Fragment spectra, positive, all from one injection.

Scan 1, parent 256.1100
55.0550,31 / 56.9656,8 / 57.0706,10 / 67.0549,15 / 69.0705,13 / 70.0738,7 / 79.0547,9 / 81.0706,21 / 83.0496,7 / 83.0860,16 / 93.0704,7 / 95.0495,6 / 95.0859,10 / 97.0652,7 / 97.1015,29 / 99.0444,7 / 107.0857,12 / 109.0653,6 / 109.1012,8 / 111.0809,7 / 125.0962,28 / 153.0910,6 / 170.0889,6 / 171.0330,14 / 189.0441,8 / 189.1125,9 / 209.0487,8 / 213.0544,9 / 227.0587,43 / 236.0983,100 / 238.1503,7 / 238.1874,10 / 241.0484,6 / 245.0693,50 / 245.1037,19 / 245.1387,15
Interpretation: Tentative composition C13H19ClNO2+. A better scan would help confirm this. Observed at 4.7 min.

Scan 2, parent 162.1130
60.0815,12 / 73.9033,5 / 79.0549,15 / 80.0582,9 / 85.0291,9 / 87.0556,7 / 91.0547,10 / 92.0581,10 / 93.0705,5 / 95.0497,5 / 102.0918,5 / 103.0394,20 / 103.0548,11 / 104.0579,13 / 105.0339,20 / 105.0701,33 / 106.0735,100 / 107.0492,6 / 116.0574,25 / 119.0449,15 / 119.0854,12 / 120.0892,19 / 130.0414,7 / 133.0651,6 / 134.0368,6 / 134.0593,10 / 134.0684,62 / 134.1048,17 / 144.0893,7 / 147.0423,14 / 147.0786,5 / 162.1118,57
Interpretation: Ion formula C7H16NO3+; adduct and structure open. A better scan would help confirm this. Some main peaks are unassigned, so the spectrum may be mixed. Observed at 4.7 min.

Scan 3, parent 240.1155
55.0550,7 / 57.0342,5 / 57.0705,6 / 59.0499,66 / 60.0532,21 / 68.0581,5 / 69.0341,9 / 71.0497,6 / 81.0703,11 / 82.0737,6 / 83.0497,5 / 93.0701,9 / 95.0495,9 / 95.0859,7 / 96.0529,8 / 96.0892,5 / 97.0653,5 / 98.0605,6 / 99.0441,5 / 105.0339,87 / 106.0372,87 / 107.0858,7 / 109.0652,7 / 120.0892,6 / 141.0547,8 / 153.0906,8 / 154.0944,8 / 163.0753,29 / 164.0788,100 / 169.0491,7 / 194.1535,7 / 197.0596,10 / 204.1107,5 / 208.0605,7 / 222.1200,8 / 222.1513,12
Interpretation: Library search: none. No confident formula. Fragments with one fitting formula: 107.0858 C8H11+, 95.0859 C7H11+, 93.0701 C7H9+, 81.0703 C6H9+, 71.0497 C4H7O+, 69.0341 C4H5O+, 59.0499 C3H7O+, 57.0705 C4H9+, 57.0342 C3H5O+, 55.0550 C4H7+. Observed at 4.8 min.

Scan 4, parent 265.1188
67.0549,53 C5H7+ / 71.0497,46 C4H7O+ / 79.0548,47 C6H7+ / 81.0704,72 C6H9+ / 85.0653,44 C5H9O+ / 91.0546,54 C7H7+ / 93.0703,88 C7H9+ / 95.0496,64 C6H7O+ / 95.0860,64 C7H11+ / 99.0445,100 C5H7O2+ / 105.0703,71 C8H9+ / 107.0860,46 C8H11+ / 109.0651,66 C7H9O+ / 109.1014,34 C8H13+ / 117.0701,47 C9H9+ / 119.0858,63 C9H11+ / 121.0649,41 C8H9O+ / 121.1015,49 / 123.0807,48 C8H11O+ / 131.0857,41 C10H11+ / 133.1012,51 C10H13+ / 135.0806,49 / 137.0964,35 C9H13O+ / 145.0647,63 C10H9O+ / 145.1011,44 C11H13+ / 147.0808,38 C10H11O+ / 149.0959,43 C10H13O+ / 159.1169,47 C12H15+ / 161.0960,63 C11H13O+ / 173.0598,74 C11H9O2+ loss of C2H8N2O2 / 205.0859,78 C12H13O3+ loss of CH4N2O / 205.1221,58 / 207.1016,63 C12H15O3+ loss of CH2N2O / 217.0859,36 / 247.1329,82 / 247.1694,73
Interpretation: Tentative composition C13H17N2O4+. Observed at 4.8 min.

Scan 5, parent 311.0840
55.0550,41 C4H7+ / 67.0548,56 C5H7+ / 69.0341,51 C4H5O+ / 69.0705,39 C5H9+ / 71.0498,53 C4H7O+ / 79.0547,51 C6H7+ / 81.0704,96 C6H9+ / 91.0546,43 C7H7+ / 93.0703,95 C7H9+ / 95.0496,53 C6H7O+ / 95.0859,84 C7H11+ / 97.0652,47 C6H9O+ / 99.0444,52 C5H7O2+ / 99.0809,46 C6H11O+ / 105.0702,69 C8H9+ / 107.0859,92 C8H11+ / 109.0651,56 C7H9O+ / 109.1015,61 C8H13+ / 119.0857,58 C9H11+ / 121.1015,41 / 123.0806,97 C8H11O+ / 125.0962,100 C8H13O+ / 127.1119,47 / 131.0857,38 C10H11+ / 133.1013,42 C10H13+ / 137.0597,52 C8H9O2+ / 137.0961,37 C9H13O+ / 149.0961,46 C10H13O+ / 151.1117,44 C10H15O+ / 155.1067,42 C9H15O2+ / 251.1065,42 / 275.1643,48 / 275.2003,85 / 293.1746,68 / 293.2106,87 / 311.0872,37
Interpretation: Tentative composition C12H15N4O4S+. A better scan would help confirm this. Observed at 4.8 min.
Ranked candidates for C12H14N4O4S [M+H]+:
  Sulfadimethoxine, COc1cc(NS(=O)(=O)c2ccc(N)cc2)nc(OC)n1, p=0.17
  Sulfadoxine, COc1ncnc(NS(=O)(=O)c2ccc(N)cc2)c1OC, p=0.05
  something else, p=0.78

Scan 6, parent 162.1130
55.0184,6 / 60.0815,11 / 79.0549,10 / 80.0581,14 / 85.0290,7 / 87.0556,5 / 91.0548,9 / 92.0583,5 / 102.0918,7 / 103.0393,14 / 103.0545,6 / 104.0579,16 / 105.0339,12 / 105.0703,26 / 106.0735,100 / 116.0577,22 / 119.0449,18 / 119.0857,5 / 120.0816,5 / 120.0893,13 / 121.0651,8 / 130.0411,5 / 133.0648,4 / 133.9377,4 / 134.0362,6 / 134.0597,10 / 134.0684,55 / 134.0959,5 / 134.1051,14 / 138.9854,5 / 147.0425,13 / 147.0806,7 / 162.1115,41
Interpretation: Ion formula C7H16NO3+; adduct and structure open. A better scan would help confirm this. Some main peaks are unassigned, so the spectrum may be mixed. Observed at 4.8 min.

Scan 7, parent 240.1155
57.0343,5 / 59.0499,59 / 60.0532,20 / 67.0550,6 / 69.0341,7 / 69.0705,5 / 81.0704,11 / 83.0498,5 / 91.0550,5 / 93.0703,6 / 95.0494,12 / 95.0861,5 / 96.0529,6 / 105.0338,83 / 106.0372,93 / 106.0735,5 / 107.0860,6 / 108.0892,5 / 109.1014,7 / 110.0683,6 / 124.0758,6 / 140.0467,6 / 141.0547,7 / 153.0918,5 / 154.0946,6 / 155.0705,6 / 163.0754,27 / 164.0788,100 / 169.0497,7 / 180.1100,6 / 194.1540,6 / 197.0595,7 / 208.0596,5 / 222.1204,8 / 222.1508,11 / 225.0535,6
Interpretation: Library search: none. No confident formula. Fragments with one fitting formula: 109.1014 C8H13+, 107.0860 C8H11+, 93.0703 C7H9+, 81.0704 C6H9+, 69.0341 C4H5O+, 67.0550 C5H7+, 59.0499 C3H7O+. Observed at 4.8 min.

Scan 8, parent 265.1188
67.0549,49 C5H7+ / 71.0497,42 C4H7O+ / 79.0548,45 C6H7+ / 81.0704,69 C6H9+ / 85.0653,51 C5H9O+ / 91.0546,48 C7H7+ / 93.0703,87 C7H9+ / 95.0496,78 C6H7O+ / 95.0860,75 C7H11+ / 99.0444,100 C5H7O2+ / 105.0702,70 C8H9+ / 107.0858,62 C8H11+ / 109.0651,71 C7H9O+ / 117.0700,46 C9H9+ / 119.0856,57 C9H11+ / 121.0649,42 C8H9O+ / 121.1014,54 / 123.0806,56 C8H11O+ / 131.0856,45 C10H11+ / 133.1012,48 C10H13+ / 135.0805,43 / 137.0960,38 C9H13O+ / 145.0649,69 C10H9O+ / 145.1012,47 C11H13+ / 147.0806,39 C10H11O+ / 149.0961,39 C10H13O+ / 159.0805,37 C11H11O+ / 159.1169,51 C12H15+ / 161.0961,50 C11H13O+ / 173.0598,80 C11H9O2+ loss of C2H8N2O2 / 205.0858,86 C12H13O3+ loss of CH4N2O / 205.1223,58 / 207.1013,55 C12H15O3+ loss of CH2N2O / 217.0856,39 / 247.1329,79 / 247.1693,65
Interpretation: Tentative composition C13H17N2O4+. Observed at 4.8 min.

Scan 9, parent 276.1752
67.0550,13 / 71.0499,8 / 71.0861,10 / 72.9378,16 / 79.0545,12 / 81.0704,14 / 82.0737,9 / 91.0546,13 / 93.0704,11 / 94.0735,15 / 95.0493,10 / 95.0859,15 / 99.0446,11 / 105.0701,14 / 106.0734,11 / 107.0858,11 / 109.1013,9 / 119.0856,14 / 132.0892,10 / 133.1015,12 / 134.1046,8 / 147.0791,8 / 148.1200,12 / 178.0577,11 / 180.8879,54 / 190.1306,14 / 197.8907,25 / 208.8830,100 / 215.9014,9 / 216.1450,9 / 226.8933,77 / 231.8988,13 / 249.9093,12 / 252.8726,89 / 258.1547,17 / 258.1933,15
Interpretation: Tentative composition C20H22N+. A better scan would help confirm this. Some main peaks are unassigned, so the spectrum may be mixed. Observed at 4.8 min.

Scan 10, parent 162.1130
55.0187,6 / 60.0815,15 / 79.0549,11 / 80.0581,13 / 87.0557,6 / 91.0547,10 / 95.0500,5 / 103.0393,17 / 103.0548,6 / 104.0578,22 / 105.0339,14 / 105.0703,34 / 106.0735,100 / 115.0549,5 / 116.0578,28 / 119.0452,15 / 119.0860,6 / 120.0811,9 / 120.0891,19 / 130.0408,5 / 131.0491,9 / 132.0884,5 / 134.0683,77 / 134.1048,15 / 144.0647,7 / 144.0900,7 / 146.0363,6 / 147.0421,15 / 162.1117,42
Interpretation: Ion formula C7H16NO3+; adduct and structure open. A better scan would help confirm this. Some main peaks are unassigned, so the spectrum may be mixed. Observed at 4.8 min.

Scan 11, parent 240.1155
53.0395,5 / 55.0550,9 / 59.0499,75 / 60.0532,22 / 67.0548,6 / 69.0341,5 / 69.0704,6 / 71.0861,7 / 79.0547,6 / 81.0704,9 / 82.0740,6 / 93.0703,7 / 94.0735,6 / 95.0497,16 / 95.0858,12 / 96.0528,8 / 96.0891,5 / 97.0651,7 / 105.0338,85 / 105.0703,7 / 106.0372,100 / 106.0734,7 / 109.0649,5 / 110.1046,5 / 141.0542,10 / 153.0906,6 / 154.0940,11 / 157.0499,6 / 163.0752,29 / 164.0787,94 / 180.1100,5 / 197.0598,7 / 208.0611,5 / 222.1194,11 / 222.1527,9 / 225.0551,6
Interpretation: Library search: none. No confident formula. Fragments with one fitting formula: 105.0703 C8H9+, 95.0858 C7H11+, 93.0703 C7H9+, 81.0704 C6H9+, 79.0547 C6H7+, 71.0861 C5H11+, 69.0704 C5H9+, 69.0341 C4H5O+, 67.0548 C5H7+, 59.0499 C3H7O+, 55.0550 C4H7+, 53.0395 C4H5+. Observed at 4.8 min.

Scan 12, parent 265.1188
67.0548,57 C5H7+ / 71.0497,47 C4H7O+ / 79.0547,47 C6H7+ / 81.0704,79 C6H9+ / 85.0652,55 C5H9O+ / 91.0545,54 C7H7+ / 93.0703,91 C7H9+ / 95.0495,81 C6H7O+ / 95.0859,82 C7H11+ / 99.0444,100 C5H7O2+ / 105.0702,61 C8H9+ / 107.0858,61 C8H11+ / 109.0650,74 C7H9O+ / 109.1015,41 C8H13+ / 117.0700,54 C9H9+ / 119.0857,69 C9H11+ / 121.0649,54 C8H9O+ / 121.1012,53 / 123.0807,50 C8H11O+ / 131.0857,43 C10H11+ / 133.1012,51 C10H13+ / 135.0806,58 / 137.0963,40 C9H13O+ / 145.0648,80 C10H9O+ / 145.1013,50 C11H13+ / 147.0805,39 C10H11O+ / 149.0959,52 C10H13O+ / 159.1166,52 C12H15+ / 161.0959,54 C11H13O+ / 173.0596,90 C11H9O2+ loss of C2H8N2O2 / 187.1121,40 / 205.0856,77 C12H13O3+ loss of CH4N2O / 205.1220,56 / 207.1017,66 C12H15O3+ loss of CH2N2O / 247.1328,98 / 247.1692,77
Interpretation: Tentative composition C13H17N2O4+. Observed at 4.8 min.

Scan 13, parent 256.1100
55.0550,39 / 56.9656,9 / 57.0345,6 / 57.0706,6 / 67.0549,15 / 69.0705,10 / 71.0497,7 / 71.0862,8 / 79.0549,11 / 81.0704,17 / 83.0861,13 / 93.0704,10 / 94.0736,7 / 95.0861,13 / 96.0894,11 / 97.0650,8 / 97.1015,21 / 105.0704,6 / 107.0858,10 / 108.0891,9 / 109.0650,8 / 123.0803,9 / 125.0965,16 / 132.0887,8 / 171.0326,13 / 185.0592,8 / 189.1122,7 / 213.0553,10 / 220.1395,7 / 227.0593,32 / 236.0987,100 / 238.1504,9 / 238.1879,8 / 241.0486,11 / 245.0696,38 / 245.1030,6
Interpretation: Tentative composition C13H19ClNO2+. A better scan would help confirm this. Observed at 4.8 min.

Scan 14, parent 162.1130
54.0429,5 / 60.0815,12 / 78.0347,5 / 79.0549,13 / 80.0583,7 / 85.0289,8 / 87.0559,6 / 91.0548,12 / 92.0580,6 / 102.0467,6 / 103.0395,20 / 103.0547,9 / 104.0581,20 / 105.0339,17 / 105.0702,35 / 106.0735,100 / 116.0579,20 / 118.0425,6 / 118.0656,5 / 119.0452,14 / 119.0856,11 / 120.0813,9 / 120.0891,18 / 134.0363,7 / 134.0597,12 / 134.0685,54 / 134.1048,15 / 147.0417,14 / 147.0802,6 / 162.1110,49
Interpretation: Ion formula C7H16NO3+; adduct and structure open. A better scan would help confirm this. Some main peaks are unassigned, so the spectrum may be mixed. Observed at 4.8 min.

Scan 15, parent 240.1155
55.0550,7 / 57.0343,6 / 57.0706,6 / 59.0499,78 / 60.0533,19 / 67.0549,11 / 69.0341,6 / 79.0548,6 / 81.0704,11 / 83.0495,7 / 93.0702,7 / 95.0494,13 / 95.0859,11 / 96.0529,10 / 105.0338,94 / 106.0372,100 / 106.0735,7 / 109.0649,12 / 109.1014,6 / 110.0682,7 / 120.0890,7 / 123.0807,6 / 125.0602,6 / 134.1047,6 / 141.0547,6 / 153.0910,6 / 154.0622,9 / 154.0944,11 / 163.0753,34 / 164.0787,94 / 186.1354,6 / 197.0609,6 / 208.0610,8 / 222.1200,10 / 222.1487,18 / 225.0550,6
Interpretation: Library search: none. No confident formula. Fragments with one fitting formula: 109.1014 C8H13+, 95.0859 C7H11+, 93.0702 C7H9+, 81.0704 C6H9+, 79.0548 C6H7+, 69.0341 C4H5O+, 67.0549 C5H7+, 59.0499 C3H7O+, 57.0706 C4H9+, 57.0343 C3H5O+, 55.0550 C4H7+. Observed at 4.8 min.

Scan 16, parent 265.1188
55.0549,42 C4H7+ / 67.0549,55 C5H7+ / 71.0498,46 C4H7O+ / 79.0548,70 C6H7+ / 81.0704,95 C6H9+ / 85.0653,55 C5H9O+ / 91.0546,54 C7H7+ / 93.0703,92 C7H9+ / 95.0496,79 C6H7O+ / 95.0859,80 C7H11+ / 97.0652,39 C6H9O+ / 99.0444,90 C5H7O2+ / 105.0702,72 C8H9+ / 107.0858,76 C8H11+ / 109.0651,81 C7H9O+ / 111.0807,43 C7H11O+ / 117.0701,41 C9H9+ / 119.0857,67 C9H11+ / 121.0649,51 C8H9O+ / 121.1014,54 / 123.0806,49 C8H11O+ / 131.0857,49 C10H11+ / 133.1015,41 C10H13+ / 135.0807,56 / 137.0962,52 C9H13O+ / 145.0647,73 C10H9O+ / 145.1012,47 C11H13+ / 149.0961,55 C10H13O+ / 159.1172,52 C12H15+ / 161.0962,63 C11H13O+ / 173.0599,79 C11H9O2+ loss of C2H8N2O2 / 205.0857,100 C12H13O3+ loss of CH4N2O / 205.1220,55 / 207.1017,60 C12H15O3+ loss of CH2N2O / 247.1329,92 / 247.1696,56
Interpretation: Tentative composition C13H17N2O4+. Observed at 4.8 min.

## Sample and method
Source given for the study: chemicals
MS platform: Q Exactive Plus
Study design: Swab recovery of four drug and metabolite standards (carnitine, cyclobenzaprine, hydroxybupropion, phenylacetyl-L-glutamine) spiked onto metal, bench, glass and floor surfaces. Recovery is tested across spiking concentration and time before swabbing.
Dose: 0.0001 uM
Material: hydroxybupropion
Time: 20160 min
Setting: Metal surface
Project: Swabbing Project Massive Documents data
